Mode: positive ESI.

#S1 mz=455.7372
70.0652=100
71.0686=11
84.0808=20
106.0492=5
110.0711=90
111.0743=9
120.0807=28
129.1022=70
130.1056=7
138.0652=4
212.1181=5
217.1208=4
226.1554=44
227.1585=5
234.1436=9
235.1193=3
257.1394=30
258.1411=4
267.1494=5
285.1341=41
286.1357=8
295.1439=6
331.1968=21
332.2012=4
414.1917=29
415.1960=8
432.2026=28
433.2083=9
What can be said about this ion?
Fragments with one fitting formula: 129.1022 C6H13N2O+, 120.0807 C8H10N+, 110.0711 C5H8N3+, 106.0492 C3H8NO3+, 84.0808 C5H10N+, 70.0652 C4H8N+.

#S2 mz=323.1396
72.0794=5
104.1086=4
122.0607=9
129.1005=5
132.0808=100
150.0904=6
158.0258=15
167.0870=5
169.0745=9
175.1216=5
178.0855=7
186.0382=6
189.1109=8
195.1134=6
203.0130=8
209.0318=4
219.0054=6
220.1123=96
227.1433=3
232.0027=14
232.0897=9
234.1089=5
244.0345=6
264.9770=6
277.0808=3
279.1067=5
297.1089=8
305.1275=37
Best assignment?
C19H19N2O3+; most likely C19H18N2O3 as [M+H]+. No structure assigned. Estimated probability 0.76.
Peaks: 122.0607 C7H8NO+ | 132.0808 C9H10N+ | 150.0904 C9H12NO+ | 178.0855 C10H12NO2+ | 220.1123 C16H14N+ | 305.1275 C19H17N2O2+ (H2O lost)

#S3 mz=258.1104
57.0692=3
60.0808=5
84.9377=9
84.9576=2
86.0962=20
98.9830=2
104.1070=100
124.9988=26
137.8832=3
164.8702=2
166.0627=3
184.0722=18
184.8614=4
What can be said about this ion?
Best ion formula, uncertain: C8H21NO6P+. The call may need more than this one scan. Estimated probability 0.72.
Peaks: 60.0808 C3H10N+ | 86.0962 C5H12N+ | 104.1070 C5H14NO+ | 124.9988 C2H6O4P+ | 184.0722 C5H15NO4P+ (C3H6O2 lost)

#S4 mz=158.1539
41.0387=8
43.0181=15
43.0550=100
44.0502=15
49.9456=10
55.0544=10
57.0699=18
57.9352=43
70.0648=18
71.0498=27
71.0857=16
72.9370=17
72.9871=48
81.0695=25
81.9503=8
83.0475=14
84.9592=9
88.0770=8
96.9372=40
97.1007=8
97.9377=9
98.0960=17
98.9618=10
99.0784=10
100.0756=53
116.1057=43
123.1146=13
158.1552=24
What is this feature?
Best ion formula, uncertain: C9H20NO+. The call may need more than this one scan. Estimated probability 0.65.
Peaks: 41.0387 C3H5+ | 43.0181 C2H3O+ | 43.0550 C3H7+ | 44.0502 C2H6N+ | 55.0544 C4H7+ | 57.0699 C4H9+ | 70.0648 C4H8N+ (C5H12O lost) | 71.0498 C4H7O+ (C5H13N lost) | 71.0857 C5H11+ (C4H9NO lost) | 81.0695 C6H9+ (C3H11NO lost) | 97.1007 C7H13+ (C2H7NO lost) | 98.0960 C6H12N+ (C3H8O lost) | 100.0756 C5H10NO+ (C4H10 lost) | 158.1552 precursor

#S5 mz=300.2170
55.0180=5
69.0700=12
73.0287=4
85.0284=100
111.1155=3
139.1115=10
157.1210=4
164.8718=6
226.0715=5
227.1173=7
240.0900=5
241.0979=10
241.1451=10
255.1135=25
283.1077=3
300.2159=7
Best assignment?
Ranked ion formulas (unconfirmed): C16H30NO4+ (41% of fragment height). Fragments with one fitting formula: 139.1115 C9H15O+, 85.0284 C4H5O2+, 69.0700 C5H9+, 55.0180 C3H3O+.

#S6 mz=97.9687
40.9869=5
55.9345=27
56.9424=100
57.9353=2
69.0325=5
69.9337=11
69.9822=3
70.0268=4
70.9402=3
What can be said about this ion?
Reads as inorganic or metal-containing ion. Estimated probability 0.80.

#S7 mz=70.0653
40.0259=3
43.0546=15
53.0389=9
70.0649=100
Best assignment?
Ion formula C4H8N+; adduct and structure open. Estimated probability 0.94.
Peaks: 43.0546 C3H7+ (HCN lost) | 53.0389 C4H5+ (NH3 lost) | 70.0649 precursor

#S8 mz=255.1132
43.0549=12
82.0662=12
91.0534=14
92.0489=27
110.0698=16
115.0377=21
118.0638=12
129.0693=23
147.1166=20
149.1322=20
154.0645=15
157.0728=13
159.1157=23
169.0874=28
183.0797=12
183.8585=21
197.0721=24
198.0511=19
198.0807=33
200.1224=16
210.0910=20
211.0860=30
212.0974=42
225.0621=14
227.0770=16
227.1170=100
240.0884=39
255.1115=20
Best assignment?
C15H15N2O2+; most likely C15H14N2O2 as [M+H]+. No structure assigned. Estimated probability 0.76.
Peaks: 43.0549 C3H7+ | 91.0534 C7H7+ | 92.0489 C6H6N+ | 129.0693 C10H9+ | 154.0645 C11H8N+ | 159.1157 C12H15+ (C3N2O2 lost) | 169.0874 C12H11N+• | 183.0797 C13H11O+ (C2H4N2O lost) | 210.0910 C14H12NO+ (CH3NO lost) | 211.0860 C13H11N2O+ (C2H4O lost) | 227.1170 C14H15N2O+ (CO lost) | 240.0884 C14H12N2O2+• | 255.1115 precursor

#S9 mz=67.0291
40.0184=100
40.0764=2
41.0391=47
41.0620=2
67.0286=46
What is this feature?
Best ion formula, uncertain: C3H3N2+. Possibly formed in the source. Estimated probability 0.88.
Peaks: 40.0184 C2H2N+ (HCN lost) | 67.0286 precursor

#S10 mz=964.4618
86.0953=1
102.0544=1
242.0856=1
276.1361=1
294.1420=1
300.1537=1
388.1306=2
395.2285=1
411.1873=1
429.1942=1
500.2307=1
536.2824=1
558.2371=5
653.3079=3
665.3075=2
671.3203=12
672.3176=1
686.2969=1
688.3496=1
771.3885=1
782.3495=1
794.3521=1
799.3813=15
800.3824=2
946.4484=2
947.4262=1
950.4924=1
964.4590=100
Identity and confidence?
Mass differences fit H2O to 946.4484. Fragments with one fitting formula: 102.0544 C4H8NO2+.

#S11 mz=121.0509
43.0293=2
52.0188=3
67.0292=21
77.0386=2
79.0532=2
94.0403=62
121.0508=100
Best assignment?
[M+H]+ of C5H4N4, probably Purine, c1ncc2nc[nH]c2n1. Estimated probability 0.86.
Peaks: 52.0188 C3H2N+ (C2H3N3 lost) | 67.0292 C3H3N2+ (C2H2N2 lost) | 94.0403 C4H4N3+ (HCN lost) | 121.0508 precursor
Candidates for C5H4N4 [M+H]+, with the chance of each: Purine, c1ncc2nc[nH]c2n1, p=86% | something else, p=14%

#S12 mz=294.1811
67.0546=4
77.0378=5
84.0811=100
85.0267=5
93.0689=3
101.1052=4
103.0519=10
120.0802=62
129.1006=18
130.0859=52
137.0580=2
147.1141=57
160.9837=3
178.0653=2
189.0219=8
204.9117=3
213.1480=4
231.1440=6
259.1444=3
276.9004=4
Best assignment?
[M+H]+ of C15H23N3O3; probably phenylalanyllysine, NCCCCC(NC(=O)C(N)Cc1ccccc1)C(=O)O or a near isomer. Estimated probability 0.71.
Peaks: 67.0546 C5H7+ | 77.0378 C6H5+ | 84.0811 C5H10N+ | 120.0802 C8H10N+ | 130.0859 C6H12NO2+ | 213.1480 C12H21O3+ (C3H3N3 lost)
Candidates for C15H23N3O3 [M+H]+, with the chance of each: phenylalanyllysine, NCCCCC(NC(=O)C(N)Cc1ccccc1)C(=O)O, p=71% | something else, p=29%

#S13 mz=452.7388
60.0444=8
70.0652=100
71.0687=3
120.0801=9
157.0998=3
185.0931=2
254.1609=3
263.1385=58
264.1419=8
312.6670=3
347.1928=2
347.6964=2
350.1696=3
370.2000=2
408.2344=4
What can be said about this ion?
Fragments with one fitting formula: 120.0801 C8H10N+, 70.0652 C4H8N+, 60.0444 C2H6NO+.

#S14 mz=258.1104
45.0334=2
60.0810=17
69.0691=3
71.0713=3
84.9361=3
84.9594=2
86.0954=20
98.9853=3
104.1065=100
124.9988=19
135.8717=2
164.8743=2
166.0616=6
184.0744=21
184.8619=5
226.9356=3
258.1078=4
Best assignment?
Best ion formula, uncertain: C8H21NO6P+. The call may need more than this one scan. Estimated probability 0.66.
Peaks: 60.0810 C3H10N+ | 86.0954 C5H12N+ | 104.1065 C5H14NO+ | 124.9988 C2H6O4P+ | 166.0616 C5H13NO3P+ (C3H8O3 lost) | 258.1078 precursor

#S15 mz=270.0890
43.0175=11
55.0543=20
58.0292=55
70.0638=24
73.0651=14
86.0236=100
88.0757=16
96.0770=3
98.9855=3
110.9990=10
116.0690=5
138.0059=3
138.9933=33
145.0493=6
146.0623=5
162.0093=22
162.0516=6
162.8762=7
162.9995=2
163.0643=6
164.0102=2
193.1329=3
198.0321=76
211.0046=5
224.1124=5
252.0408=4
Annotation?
Ranked ion formulas (unconfirmed): C12H17NO4P+ (58% of fragment height). Assuming C12H17NO4P+: fragments: 198.0321 C8H9NO3P+, 88.0757 C4H10NO+, 73.0651 C4H9O+, 58.0292 C2H4NO+, 55.0543 C4H7+, 43.0175 C2H3O+.

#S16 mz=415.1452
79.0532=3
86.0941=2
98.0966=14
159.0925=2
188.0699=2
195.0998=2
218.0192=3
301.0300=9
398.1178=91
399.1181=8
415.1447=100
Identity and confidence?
[M+H]+ of C17H20F6N2O3, probably flecainide, O=C(NCC1CCCCN1)c1cc(OCC(F)(F)F)ccc1OCC(F)(F)F. Estimated probability 0.78.
Peaks: 98.0966 C6H12N+ (*CC1CCCCN1) | 301.0300 C11H7F6O3+ (*C(=O)c1cc(OCC(F)(F)F)ccc1OCC(F)(F)F) | 398.1178 C17H18F6NO3+ (NH3 lost) | 415.1447 precursor
Candidates for C17H20F6N2O3 [M+H]+, with the chance of each: flecainide, O=C(NCC1CCCCN1)c1cc(OCC(F)(F)F)ccc1OCC(F)(F)F, p=78% | something else, p=22%

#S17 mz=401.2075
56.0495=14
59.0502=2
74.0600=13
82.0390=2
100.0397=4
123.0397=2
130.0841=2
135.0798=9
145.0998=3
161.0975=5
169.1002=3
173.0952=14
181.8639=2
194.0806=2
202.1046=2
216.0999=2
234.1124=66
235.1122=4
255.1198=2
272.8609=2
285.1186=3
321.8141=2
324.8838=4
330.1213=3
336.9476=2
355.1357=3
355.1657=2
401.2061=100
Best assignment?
Best ion formula, uncertain: C22H29N2O5+. Estimated probability 0.57.
Peaks: 56.0495 C3H6N+ | 74.0600 C3H8NO+ | 100.0397 C4H6NO2+ | 135.0798 C9H11O+ | 169.1002 C13H13+ | 173.0952 C12H13O+ | 234.1124 C13H16NO3+ | 235.1122 C17H15O+ | 401.2061 precursor

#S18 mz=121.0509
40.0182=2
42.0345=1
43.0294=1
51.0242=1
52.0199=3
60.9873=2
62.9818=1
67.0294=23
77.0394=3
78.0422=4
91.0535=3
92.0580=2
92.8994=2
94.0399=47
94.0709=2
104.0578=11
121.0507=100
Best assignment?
[M+H]+ of C5H4N4; best candidate, uncertain: Purine, c1ncc2nc[nH]c2n1. The call may need more than this one scan. Estimated probability 0.59.
Peaks: 67.0294 C3H3N2+ (C2H2N2 lost) | 94.0399 C4H4N3+ (HCN lost) | 121.0507 precursor
Candidates for C5H4N4 [M+H]+, with the chance of each: Purine, c1ncc2nc[nH]c2n1, p=59% | something else, p=41%

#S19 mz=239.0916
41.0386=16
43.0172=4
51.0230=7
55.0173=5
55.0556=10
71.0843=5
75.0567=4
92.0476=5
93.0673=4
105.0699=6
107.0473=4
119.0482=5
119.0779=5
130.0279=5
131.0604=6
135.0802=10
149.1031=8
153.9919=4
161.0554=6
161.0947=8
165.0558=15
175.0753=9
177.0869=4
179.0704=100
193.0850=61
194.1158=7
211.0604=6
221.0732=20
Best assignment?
C12H15O5+; most likely C12H14O5 as [M+H]+. No structure assigned. Estimated probability 0.76.
Peaks: 41.0386 C3H5+ | 43.0172 C2H3O+ | 51.0230 C4H3+ | 55.0173 C3H3O+ | 105.0699 C8H9+ | 119.0482 C8H7O+ | 135.0802 C9H11O+ | 175.0753 C11H11O2+ (CH2O2 + H2O lost) | 179.0704 C10H11O3+ (C2H4O2 lost) | 193.0850 C11H13O3+ (CH2O2 lost) | 211.0604 C10H11O5+ (C2H4 lost)

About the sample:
Species: Homo sapiens
Instrument: 6545 Q-TOF LC/MS
This injection: dose: 10 uL injection
Title: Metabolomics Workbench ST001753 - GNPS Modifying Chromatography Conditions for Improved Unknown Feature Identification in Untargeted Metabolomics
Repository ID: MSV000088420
